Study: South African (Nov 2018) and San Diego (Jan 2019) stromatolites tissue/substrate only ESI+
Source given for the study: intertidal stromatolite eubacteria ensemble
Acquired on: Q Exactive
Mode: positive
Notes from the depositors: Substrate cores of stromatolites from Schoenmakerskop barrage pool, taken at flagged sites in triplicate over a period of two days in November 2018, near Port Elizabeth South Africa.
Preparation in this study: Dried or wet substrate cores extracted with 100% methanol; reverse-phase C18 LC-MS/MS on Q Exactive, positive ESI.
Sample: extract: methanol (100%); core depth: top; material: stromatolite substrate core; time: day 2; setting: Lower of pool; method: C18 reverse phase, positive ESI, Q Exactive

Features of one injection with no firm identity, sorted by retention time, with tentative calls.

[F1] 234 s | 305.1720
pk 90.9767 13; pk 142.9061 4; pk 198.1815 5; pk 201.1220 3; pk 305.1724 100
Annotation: Tentative composition C16H26NaO4+. A better scan would help confirm this.

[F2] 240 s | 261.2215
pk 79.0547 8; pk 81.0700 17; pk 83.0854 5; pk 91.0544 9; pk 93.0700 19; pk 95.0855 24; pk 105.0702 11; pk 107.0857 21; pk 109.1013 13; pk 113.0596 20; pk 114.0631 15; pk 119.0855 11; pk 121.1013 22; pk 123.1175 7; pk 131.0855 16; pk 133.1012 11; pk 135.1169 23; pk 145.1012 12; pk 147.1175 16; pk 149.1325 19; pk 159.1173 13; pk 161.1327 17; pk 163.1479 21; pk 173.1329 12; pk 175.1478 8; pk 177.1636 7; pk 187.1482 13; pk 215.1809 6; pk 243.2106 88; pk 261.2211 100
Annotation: A weak lead: FA 18:3, C18H30O2, [M+H-H2O]+.

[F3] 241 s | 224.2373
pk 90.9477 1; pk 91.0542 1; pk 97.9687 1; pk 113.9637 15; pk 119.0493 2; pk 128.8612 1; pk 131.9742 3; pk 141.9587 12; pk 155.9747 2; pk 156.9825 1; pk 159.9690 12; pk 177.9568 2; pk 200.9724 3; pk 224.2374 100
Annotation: Reads as inorganic or metal-containing ion.

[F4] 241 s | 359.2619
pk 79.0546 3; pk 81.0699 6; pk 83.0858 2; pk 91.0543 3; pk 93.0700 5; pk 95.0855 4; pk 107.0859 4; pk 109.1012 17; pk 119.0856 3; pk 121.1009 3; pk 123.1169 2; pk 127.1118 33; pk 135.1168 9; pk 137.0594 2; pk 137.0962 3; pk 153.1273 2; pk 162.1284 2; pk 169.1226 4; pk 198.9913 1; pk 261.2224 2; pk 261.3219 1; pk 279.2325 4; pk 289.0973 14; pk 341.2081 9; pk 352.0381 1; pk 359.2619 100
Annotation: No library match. No confident formula. Low-mass fragments fit 169.1226 C10H17O2+, 135.1168 C10H15+, 127.1118 C8H15O+, 109.1012 C8H13+, 107.0859 C8H11+, 95.0855 C7H11+, 93.0700 C7H9+, 81.0699 C6H9+.

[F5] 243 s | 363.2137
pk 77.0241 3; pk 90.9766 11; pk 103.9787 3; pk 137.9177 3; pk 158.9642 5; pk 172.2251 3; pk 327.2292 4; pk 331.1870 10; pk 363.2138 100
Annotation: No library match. No confident formula. Losses from the precursor: CH4O to 331.1870. Low-mass fragments fit 77.0241 C2H5O3+.

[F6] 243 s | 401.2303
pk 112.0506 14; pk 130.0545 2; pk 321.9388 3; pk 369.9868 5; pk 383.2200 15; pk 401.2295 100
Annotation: Tentative composition C22H34NaO5+.

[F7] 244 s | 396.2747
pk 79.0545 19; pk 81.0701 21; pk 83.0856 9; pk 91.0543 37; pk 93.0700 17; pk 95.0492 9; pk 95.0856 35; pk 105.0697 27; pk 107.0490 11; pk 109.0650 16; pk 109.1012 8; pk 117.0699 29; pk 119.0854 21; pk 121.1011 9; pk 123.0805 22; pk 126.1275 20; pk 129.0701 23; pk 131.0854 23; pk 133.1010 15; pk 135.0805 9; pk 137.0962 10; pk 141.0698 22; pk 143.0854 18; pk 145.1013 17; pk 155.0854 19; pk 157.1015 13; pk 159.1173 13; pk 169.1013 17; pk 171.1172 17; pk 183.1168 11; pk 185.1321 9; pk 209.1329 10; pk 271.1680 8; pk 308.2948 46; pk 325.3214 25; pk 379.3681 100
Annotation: The ion is C22H38NO5+.

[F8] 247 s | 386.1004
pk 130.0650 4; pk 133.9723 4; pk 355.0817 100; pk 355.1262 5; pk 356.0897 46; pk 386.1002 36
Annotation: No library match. Tentative formulas, best first: C16H21NO8P+ 0.85. Losses from the precursor: CH2O to 356.0897.
